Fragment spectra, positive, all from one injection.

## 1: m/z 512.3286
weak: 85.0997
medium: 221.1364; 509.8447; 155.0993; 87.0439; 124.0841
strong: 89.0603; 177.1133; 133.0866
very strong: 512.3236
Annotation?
Low-mass fragments fit 133.0866 C6H13O3+, 89.0603 C4H9O2+, 87.0439 C4H7O2+. RT 6.0 min.

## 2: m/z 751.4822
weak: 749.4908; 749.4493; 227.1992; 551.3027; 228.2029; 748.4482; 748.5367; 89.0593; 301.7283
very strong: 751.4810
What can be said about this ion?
Tentative composition C36H72NaO14+. A better scan would help confirm this. RT 6.1 min.

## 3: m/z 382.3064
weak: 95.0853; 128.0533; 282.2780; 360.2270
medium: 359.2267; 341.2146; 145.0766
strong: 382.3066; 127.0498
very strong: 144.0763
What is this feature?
Tentative composition C21H40N3O3+. A better scan would help confirm this. RT 6.0 min.
Fragment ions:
- 127.0498: C5H7N2O2+
- 144.0763: C5H10N3O2+
- 382.3066: precursor

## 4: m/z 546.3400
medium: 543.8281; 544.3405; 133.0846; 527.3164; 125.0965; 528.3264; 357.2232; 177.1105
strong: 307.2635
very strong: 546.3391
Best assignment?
Low-mass fragments fit 125.0965 C8H13O+. RT 5.9 min.

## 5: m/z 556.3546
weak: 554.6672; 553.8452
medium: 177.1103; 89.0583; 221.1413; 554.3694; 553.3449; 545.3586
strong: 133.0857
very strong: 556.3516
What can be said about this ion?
Unknown. RT 6.0 min.

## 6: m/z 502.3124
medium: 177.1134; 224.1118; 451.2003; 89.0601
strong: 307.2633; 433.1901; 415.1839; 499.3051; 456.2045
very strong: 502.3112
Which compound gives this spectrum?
Tentative composition C27H45NNaO6+. A better scan would help confirm this. RT 5.9 min.

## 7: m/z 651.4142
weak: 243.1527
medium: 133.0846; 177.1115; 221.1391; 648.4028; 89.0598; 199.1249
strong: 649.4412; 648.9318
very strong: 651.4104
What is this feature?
Low-mass fragments fit 89.0598 C4H9O2+. RT 6.2 min.

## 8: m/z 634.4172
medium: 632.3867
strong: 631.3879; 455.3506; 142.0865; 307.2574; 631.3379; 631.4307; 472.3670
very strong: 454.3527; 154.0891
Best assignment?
Neutral losses: C6H12O6 to 454.3527. Low-mass fragments fit 142.0865 C7H12NO2+. RT 5.9 min.

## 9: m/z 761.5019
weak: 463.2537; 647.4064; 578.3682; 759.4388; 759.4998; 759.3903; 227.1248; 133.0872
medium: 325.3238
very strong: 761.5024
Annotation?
Tentative composition C38H74NaO13+. The call may need more than this one scan. RT 5.9 min.

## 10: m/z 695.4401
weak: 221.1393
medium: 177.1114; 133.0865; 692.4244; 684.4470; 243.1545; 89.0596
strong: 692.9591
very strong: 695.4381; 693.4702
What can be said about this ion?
Low-mass fragments fit 133.0865 C6H13O3+, 89.0596 C4H9O2+. RT 6.2 min.

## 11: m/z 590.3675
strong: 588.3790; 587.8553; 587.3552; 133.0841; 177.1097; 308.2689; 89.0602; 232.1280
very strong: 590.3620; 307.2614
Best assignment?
Low-mass fragments fit 89.0602 C4H9O2+. RT 5.9 min.

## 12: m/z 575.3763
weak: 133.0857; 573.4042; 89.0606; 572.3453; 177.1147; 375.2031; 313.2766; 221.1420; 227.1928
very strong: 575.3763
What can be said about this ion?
Tentative composition C28H56NaO10+. A better scan would help confirm this. RT 6.1 min.

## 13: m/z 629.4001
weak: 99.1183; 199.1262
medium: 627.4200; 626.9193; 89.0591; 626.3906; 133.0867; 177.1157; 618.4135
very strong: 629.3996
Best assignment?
Low-mass fragments fit 133.0867 C6H13O3+, 89.0591 C4H9O2+. RT 6.2 min.

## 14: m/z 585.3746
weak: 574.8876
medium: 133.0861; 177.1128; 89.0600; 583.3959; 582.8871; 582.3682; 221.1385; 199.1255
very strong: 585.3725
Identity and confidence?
Low-mass fragments fit 133.0861 C6H13O3+, 89.0600 C4H9O2+. RT 6.3 min.

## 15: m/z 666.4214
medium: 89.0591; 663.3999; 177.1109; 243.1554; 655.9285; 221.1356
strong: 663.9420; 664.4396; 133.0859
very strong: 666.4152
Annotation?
Low-mass fragments fit 133.0859 C6H13O3+, 89.0591 C4H9O2+. RT 6.0 min.

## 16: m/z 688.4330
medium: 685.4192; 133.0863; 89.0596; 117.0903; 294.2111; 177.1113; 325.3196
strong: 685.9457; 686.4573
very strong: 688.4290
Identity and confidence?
Low-mass fragments fit 133.0863 C6H13O3+, 89.0596 C4H9O2+. RT 6.0 min.

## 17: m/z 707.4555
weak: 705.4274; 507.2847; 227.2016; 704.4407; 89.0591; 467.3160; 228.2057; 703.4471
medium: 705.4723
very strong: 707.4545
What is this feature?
Tentative composition C34H68NaO13+. A better scan would help confirm this. RT 6.1 min.

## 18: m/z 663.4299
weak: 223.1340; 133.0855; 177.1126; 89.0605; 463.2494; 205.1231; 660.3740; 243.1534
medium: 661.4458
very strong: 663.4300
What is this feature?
Tentative composition C32H64NaO12+. This ion alone may not settle the call. RT 6.1 min.

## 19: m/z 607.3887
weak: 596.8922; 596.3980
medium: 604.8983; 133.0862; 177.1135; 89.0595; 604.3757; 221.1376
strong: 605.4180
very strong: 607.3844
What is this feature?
Low-mass fragments fit 133.0862 C6H13O3+, 89.0595 C4H9O2+. RT 6.3 min.

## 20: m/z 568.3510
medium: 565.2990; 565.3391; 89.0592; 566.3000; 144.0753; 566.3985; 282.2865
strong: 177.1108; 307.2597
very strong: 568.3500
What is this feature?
Low-mass fragments fit 89.0592 C4H9O2+. RT 5.9 min.

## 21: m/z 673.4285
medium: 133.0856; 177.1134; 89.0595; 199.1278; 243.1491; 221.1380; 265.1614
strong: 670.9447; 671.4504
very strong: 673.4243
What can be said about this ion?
Low-mass fragments fit 89.0595 C4H9O2+. RT 6.2 min.

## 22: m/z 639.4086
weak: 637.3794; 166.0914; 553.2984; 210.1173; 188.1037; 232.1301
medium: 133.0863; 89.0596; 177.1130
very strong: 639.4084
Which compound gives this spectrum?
Tentatively Nonoxynol-9, CCCCCCCCCc1ccc(OCCOCCOCCOCCOCCOCCOCCOCCOCCO)cc1 (C33H60O10, [M+Na]+). A better scan would help confirm this. RT 6.2 min.
Possible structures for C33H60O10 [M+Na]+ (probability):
- Nonoxynol-9, CCCCCCCCCc1ccc(OCCOCCOCCOCCOCCOCCOCCOCCOCCO)cc1: 0.52
- not listed: 0.48
Fragment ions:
- 89.0596: C4H9O2+
- 133.0863: C6H13O3+
- 177.1130: C8H17O4+
- 553.2984: C27H46NaO10+ (loss of C6H14)
- 639.4084: precursor

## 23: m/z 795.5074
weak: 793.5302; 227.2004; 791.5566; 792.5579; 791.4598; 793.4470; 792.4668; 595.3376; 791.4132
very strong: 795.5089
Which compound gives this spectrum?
Ion formula C38H76NaO15+; adduct and structure open. This ion alone may not settle the call. RT 6.1 min.

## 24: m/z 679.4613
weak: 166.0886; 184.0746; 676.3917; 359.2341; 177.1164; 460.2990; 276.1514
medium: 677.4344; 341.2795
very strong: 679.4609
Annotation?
No annotation. RT 6.1 min.

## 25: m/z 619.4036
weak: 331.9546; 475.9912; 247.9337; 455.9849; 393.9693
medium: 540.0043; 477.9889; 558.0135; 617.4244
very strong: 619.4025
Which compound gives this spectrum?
Tentative composition C30H60NaO11+. A better scan would help confirm this. RT 6.1 min.

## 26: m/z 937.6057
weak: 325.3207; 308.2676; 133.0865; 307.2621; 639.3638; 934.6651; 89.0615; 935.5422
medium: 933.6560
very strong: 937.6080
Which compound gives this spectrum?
Low-mass fragments fit 133.0865 C6H13O3+. RT 5.9 min.

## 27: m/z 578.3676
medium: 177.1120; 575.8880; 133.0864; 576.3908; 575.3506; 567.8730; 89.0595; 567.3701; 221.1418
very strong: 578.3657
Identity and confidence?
Low-mass fragments fit 133.0864 C6H13O3+, 89.0595 C4H9O2+. RT 6.0 min.

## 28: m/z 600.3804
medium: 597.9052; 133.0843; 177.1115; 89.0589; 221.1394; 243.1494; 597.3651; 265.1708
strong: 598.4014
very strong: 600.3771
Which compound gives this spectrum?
Unassigned. RT 6.0 min.

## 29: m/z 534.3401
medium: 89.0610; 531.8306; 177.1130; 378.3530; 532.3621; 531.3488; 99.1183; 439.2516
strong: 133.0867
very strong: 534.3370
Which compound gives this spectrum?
Low-mass fragments fit 133.0867 C6H13O3+. RT 6.0 min.

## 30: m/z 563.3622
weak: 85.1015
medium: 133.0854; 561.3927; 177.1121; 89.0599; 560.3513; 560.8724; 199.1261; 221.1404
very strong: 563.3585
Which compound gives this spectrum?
Low-mass fragments fit 89.0599 C4H9O2+, 85.1015 C6H13+. RT 6.3 min.
